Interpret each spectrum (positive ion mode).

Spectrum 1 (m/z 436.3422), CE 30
Masse 57.0698, Int. 8 [C4H9+]; Masse 71.0855, Int. 16 [C5H11+]; Masse 74.0962, Int. 2; Masse 99.0437, Int. 2; Masse 113.1323, Int. 2; Masse 149.0232, Int. 100 [C8H5O3+]; Masse 167.0337, Int. 23 [C8H7O4+]
Interpretation: Likely formula C26H42O4 ([M+NH4]+, ion C26H46NO4+). Class: Benzene and substituted derivatives. It comes off at 5.0 min.
Ranked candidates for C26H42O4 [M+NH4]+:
0.11 Dinonyl phthalate, CCCCCCCCCOC(=O)c1ccccc1C(=O)OCCCCCCCCC
0.05 Octyl decyl phthalate, CCCCCCCCCCOC(=O)c1ccccc1C(=O)OCCCCCCCC
0.04 1-O-heptyl 2-O-undecyl benzene-1,2-dicarboxylate, CCCCCCCCCCCOC(=O)c1ccccc1C(=O)OCCCCCCC
0.03 bis(2-ethylheptyl) benzene-1,2-dicarboxylate, CCCCCC(CC)COC(=O)c1ccccc1C(=O)OCC(CC)CCCCC
0.77 other

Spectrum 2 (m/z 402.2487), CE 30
Masse 56.9944, Int. 31; Masse 59.0603, Int. 39; Masse 74.0962, Int. 44 [C4H12N+]; Masse 88.1120, Int. 100 [C5H14N+]; Masse 97.1011, Int. 31 [C7H13+]; Masse 102.1277, Int. 47 [C6H16N+]; Masse 166.8014, Int. 31; Masse 178.0320, Int. 35
Interpretation: Tentative composition C20H36NO7+. This ion alone may not settle the call. The spectrum may be mixed. It comes off at 4.9 min.

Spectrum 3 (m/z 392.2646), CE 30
Masse 57.0698, Int. 9 [C4H9+]; Masse 71.0854, Int. 15 [C5H11+]; Masse 72.0889, Int. 3; Masse 88.1122, Int. 4; Masse 149.0232, Int. 100 [C8H5O3+]; Masse 150.0266, Int. 38; Masse 167.0339, Int. 12 [C8H7O4+]; Masse 168.0371, Int. 5
Interpretation: Tentative composition C19H38NO7+. This ion alone may not settle the call. The spectrum may be mixed. It comes off at 5.0 min.

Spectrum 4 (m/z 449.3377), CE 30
Masse 59.0602, Int. 100 [C2H7N2+]; Masse 88.1120, Int. 20 [C5H14N+]; Masse 114.9642, Int. 10; Masse 129.9075, Int. 11; Masse 153.8178, Int. 9; Masse 375.3098, Int. 10; Masse 425.4547, Int. 10
Interpretation: Tentative composition C26H45N2O4+. A better scan would help confirm this. It comes off at 4.9 min.

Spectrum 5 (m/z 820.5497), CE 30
Masse 86.0964, Int. 3; Masse 184.0517, Int. 3; Masse 184.0733, Int. 100 [C5H15NO4P+]; Masse 184.0947, Int. 2; Masse 637.4579, Int. 2
Interpretation: Likely the lipid PC 38:7;O (C46H78NO9P, [M+H]+). It comes off at 5.0 min.

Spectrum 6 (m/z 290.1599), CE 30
Masse 111.9058, Int. 20; Masse 113.0596, Int. 20 [C6H9O2+ loss of C7H15NO4]; Masse 127.0754, Int. 28 [C7H11O2+ loss of C6H13NO4]; Masse 169.0856, Int. 100 [C9H13O3+ loss of C4H11NO3]
Interpretation: Tentative composition C13H24NO6+. It comes off at 5.0 min.

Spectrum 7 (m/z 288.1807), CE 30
Masse 88.0755, Int. 24 [C4H10NO+]; Masse 95.9436, Int. 12; Masse 106.0861, Int. 100 [C4H12NO2+ loss of C10H14O3]; Masse 227.2008, Int. 19
Interpretation: The ion is C14H26NO5+. A better scan would help confirm this. The spectrum may be mixed. It comes off at 5.0 min.

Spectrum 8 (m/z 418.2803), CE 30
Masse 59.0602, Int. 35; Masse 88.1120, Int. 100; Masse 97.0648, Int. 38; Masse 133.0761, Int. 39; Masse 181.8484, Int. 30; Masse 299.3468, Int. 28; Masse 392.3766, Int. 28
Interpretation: Tentative composition C21H40NO7+. A better scan would help confirm this. Some main peaks are unassigned, so the spectrum may be mixed. The spectrum may be mixed. It comes off at 4.9 min.

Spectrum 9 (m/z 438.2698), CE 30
Masse 89.0596, Int. 92 [C4H9O2+]; Masse 133.0852, Int. 75 [C6H13O3+]; Masse 149.0240, Int. 100 [C8H5O3+]; Masse 239.1493, Int. 83 [C10H23O6+ loss of C10H17NO3]; Masse 354.7436, Int. 50
Interpretation: Tentative composition C20H40NO9+. This spectrum alone may not be enough to confirm it. The spectrum may be mixed. It comes off at 5.0 min.

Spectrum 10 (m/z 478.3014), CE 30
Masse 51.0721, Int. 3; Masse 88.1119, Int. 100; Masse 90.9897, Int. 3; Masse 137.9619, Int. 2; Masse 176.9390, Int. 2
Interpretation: Tentative formulas, best first: C23H44NO9+ (score 0.50, explains 71%). Small ions: 88.1119 C5H14N+. The spectrum may be mixed. It comes off at 5.0 min.

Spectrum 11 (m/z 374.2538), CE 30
Masse 74.0965, Int. 45 [C4H12N+]; Masse 88.1121, Int. 100 [C5H14N+]; Masse 102.1276, Int. 33 [C6H16N+]; Masse 113.0591, Int. 30 [C6H9O2+]; Masse 293.8993, Int. 31; Masse 328.1401, Int. 36
Interpretation: Tentative composition C19H36NO6+. The spectrum may be mixed. It comes off at 5.0 min.

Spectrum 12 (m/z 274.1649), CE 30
Masse 80.0610, Int. 36; Masse 113.0595, Int. 100 [C6H9O2+ loss of C7H15NO3]; Masse 149.9358, Int. 41; Masse 211.1333, Int. 46 [C12H19O3+ loss of CH5NO2]; Masse 221.1165, Int. 54 [C13H17O3+ loss of 2 H2O + NH3]; Masse 233.0478, Int. 39; Masse 239.1289, Int. 57
Interpretation: Tentative composition C13H24NO5+. A better scan would help confirm this. It comes off at 4.9 min.

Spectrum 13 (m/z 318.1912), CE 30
Masse 97.0646, Int. 76 [C6H9O+]; Masse 99.0442, Int. 100 [C5H7O2+]; Masse 99.9065, Int. 31; Masse 101.0593, Int. 63 [C5H9O2+]; Masse 115.0750, Int. 39 [C6H11O2+]; Masse 252.2588, Int. 32; Masse 286.3083, Int. 27
Interpretation: Tentative composition C15H28NO6+. It comes off at 5.0 min.

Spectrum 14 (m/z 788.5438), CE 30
Masse 86.0964, Int. 2; Masse 184.0522, Int. 4; Masse 184.0732, Int. 100 [C5H15NO4P+]; Masse 185.0765, Int. 2
Interpretation: Likely the lipid PS 36:2 (C42H78NO10P, [M+H]+). It comes off at 4.9 min.

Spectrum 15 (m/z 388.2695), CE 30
Masse 59.0601, Int. 23; Masse 88.1119, Int. 100 [C5H14N+]; Masse 129.0539, Int. 20 [C6H9O3+]; Masse 202.7829, Int. 19; Masse 210.0964, Int. 15 [C7H16NO6+ loss of C13H22]; Masse 312.2455, Int. 17
Interpretation: Tentative composition C20H38NO6+. A better scan would help confirm this. The spectrum may be mixed. It comes off at 4.9 min.

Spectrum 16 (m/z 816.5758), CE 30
Masse 86.0966, Int. 3; Masse 184.0515, Int. 3; Masse 184.0732, Int. 100 [C5H15NO4P+]; Masse 185.0765, Int. 11
Interpretation: Likely the lipid PC 36:3;O2 (C44H82NO10P, [M+H]+). It comes off at 5.0 min.

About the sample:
Organism or sample type: Caenorhabditis elegans
Mass spectrometer: Thermo Orbitrap ID-X Tribrid
Method: positive mode lipidomics, C18
Time: day 1 adult
Medium: NGM plates with OP50, 51 mM NaCl
Material: whole worms (day 1 adults)
Genotype: osm-8(dr170) mutant
Run details: sample source: C.Elegans tissue
Title: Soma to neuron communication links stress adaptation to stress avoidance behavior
